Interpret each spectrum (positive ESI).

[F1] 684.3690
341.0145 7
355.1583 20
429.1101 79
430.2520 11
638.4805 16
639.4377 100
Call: Likely siloxane background ion. A better scan would help confirm this. RT 1400 s.

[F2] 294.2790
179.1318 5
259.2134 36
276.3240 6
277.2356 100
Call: Composition C19H36NO+; not identified further. A better scan would help confirm this. Some main peaks are unassigned, so the spectrum may be mixed. RT 1428 s.

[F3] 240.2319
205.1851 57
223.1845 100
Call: Tentative composition C15H30NO+. A better scan would help confirm this. Some main peaks are unassigned, so the spectrum may be mixed. RT 1464 s.

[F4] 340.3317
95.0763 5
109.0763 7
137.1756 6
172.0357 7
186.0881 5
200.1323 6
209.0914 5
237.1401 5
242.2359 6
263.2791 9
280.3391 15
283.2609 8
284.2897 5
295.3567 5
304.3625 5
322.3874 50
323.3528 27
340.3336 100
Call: By mass alone: 109.0763 C6H9N2+. No formula scored well. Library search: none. RT 1468 s.

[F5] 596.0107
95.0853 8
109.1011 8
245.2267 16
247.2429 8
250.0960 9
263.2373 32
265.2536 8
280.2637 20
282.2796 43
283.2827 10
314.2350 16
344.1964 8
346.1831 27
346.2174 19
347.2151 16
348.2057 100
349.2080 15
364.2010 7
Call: By mass alone: 109.1011 C8H13+, 95.0853 C7H11+. No formula scored well. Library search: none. RT 1487 s.

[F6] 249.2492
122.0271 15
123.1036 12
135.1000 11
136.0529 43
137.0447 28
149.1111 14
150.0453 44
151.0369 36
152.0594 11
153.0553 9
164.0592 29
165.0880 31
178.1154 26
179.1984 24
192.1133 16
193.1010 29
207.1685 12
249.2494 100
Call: No formula scored well. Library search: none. RT 1489 s.

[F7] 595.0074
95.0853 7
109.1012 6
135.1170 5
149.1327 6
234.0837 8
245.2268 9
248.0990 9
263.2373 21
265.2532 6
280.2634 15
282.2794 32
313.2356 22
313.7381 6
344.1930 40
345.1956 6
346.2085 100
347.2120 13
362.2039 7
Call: By mass alone: 149.1327 C11H17+, 109.1012 C8H13+, 95.0853 C7H11+. No formula scored well. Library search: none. RT 1489 s.

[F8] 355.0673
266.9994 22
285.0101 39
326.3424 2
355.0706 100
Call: Likely siloxane background ion. RT 1497 s.

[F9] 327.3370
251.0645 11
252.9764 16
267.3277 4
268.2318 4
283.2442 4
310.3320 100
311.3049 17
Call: Composition C20H43N2O+; not identified further. A better scan would help confirm this. RT 1529 s.

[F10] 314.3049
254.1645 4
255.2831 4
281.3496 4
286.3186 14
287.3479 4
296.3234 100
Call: Tentative composition C19H40NO2+. Some main peaks are unassigned, so the spectrum may be mixed. RT 1531 s.

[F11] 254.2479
95.0854 3 C7H11+
97.1011 5 C7H13+
100.0756 3 C5H10NO+
109.1013 3 C8H13+
111.1169 2 C8H15+
114.0914 5 C6H12NO+
121.1013 3 C9H13+
123.1170 3 C9H15+
128.1072 4 C7H14NO+
135.1171 6 C10H15+
137.1327 3 C10H17+
142.1229 4 C8H16NO+
149.1328 5
156.1385 3 C9H18NO+ (loss of C7H14)
163.1484 4
219.2112 26 C16H27+ (loss of H2O + NH3)
237.2218 24 C16H29O+ (loss of NH3)
254.2482 100 C16H32NO+ precursor
Call: A weak lead: FA 16:1 amide, C16H31NO, [M+H]+. RT 1555 s.

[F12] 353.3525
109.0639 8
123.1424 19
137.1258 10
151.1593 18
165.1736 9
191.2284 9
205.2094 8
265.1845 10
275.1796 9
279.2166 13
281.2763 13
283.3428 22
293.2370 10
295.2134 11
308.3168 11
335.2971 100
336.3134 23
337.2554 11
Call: Tentative composition C22H45N2O+. A better scan would help confirm this. RT 1567 s.

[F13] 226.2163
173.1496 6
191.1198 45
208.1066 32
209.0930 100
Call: Composition C14H28NO+; not identified further. A better scan would help confirm this. Some main peaks are unassigned, so the spectrum may be mixed. RT 1593 s.

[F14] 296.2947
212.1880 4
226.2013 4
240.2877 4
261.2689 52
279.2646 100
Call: Composition C19H38NO+; not identified further. A better scan would help confirm this. RT 1663 s.

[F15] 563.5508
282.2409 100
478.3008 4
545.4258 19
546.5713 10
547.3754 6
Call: Tentative composition C36H71N2O2+. Another ion of the same compound would help confirm this. RT 1675 s.

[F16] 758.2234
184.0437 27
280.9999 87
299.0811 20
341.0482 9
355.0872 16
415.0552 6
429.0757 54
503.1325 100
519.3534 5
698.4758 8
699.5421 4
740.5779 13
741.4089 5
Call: Likely siloxane background ion. A better scan would help confirm this. RT 1739 s.

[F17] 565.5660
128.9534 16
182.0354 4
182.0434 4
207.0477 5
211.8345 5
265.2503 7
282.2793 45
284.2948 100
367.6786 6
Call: Ranked ion formulas (unconfirmed): C36H73N2O2+, score 0.15. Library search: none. RT 1749 s.

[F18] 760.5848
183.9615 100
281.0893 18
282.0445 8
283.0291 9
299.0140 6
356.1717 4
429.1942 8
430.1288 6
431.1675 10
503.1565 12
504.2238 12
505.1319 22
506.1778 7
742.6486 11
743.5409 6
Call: Tentative composition C42H83NO8P+. A better scan would help confirm this. Some main peaks are unassigned, so the spectrum may be mixed. RT 1778 s.

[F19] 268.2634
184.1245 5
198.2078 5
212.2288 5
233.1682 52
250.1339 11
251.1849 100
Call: Composition C17H34NO+; not identified further. A better scan would help confirm this. Some main peaks are unassigned, so the spectrum may be mixed. RT 1785 s.

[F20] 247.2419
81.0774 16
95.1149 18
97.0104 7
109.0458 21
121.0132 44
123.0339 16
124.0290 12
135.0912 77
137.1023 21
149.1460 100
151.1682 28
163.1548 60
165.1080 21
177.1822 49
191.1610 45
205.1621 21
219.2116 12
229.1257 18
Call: Composition C18H31+; not identified further. A better scan would help confirm this. Some main peaks are unassigned, so the spectrum may be mixed. RT 1802 s.

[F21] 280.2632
95.0853 19 C7H11+
97.1010 12 C7H13+
109.1011 17 C8H13+
121.1012 9 C9H13+
123.1169 14 C9H15+
128.1071 11 C7H14NO+
133.1012 9 C10H13+
135.1170 9 C10H15+
147.1168 11 C11H15+
149.1326 12 C11H17+
151.1483 10 C11H19+
161.1326 10
163.1482 12 C12H19+
165.1639 12 C12H21+
179.1796 10 C13H23+
245.2266 79 C18H29+ (loss of H2O + NH3)
263.2372 99 C18H31O+ (loss of NH3)
280.2635 100 C18H34NO+ precursor
Call: A weak lead: FA 18:2 amide, C18H33NO, [M+H]+. RT 1819 s.

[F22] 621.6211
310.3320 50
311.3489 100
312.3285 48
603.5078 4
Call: Tentative composition C40H79N2O2+. What was isolated is the M+2 isotope of that ion. RT 1824 s.

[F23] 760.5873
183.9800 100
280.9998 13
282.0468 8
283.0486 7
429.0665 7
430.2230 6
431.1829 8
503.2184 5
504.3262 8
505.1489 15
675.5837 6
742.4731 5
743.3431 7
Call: Tentative composition C42H83NO8P+. A better scan would help confirm this. RT 1853 s.

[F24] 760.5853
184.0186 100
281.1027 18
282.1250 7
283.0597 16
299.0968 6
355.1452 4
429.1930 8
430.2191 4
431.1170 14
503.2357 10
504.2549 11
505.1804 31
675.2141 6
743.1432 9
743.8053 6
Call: Tentative composition C42H83NO8P+. Some main peaks are unassigned, so the spectrum may be mixed. RT 1919 s.

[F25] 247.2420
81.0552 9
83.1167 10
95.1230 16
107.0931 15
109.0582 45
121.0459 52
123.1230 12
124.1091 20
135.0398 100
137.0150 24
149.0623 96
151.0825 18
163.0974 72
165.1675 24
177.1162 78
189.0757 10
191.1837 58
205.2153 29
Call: Composition C18H31+; not identified further. A better scan would help confirm this. Some main peaks are unassigned, so the spectrum may be mixed. RT 1921 s.

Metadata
Species: Homo sapiens
MS platform: LTQ Orbitrap Velos
Sample metadata: method: lipidomics, positive mode; time: 3 hours; treatment: MERS-CoV delta4b mutant infection; material: Calu-3 2B4 cells
Data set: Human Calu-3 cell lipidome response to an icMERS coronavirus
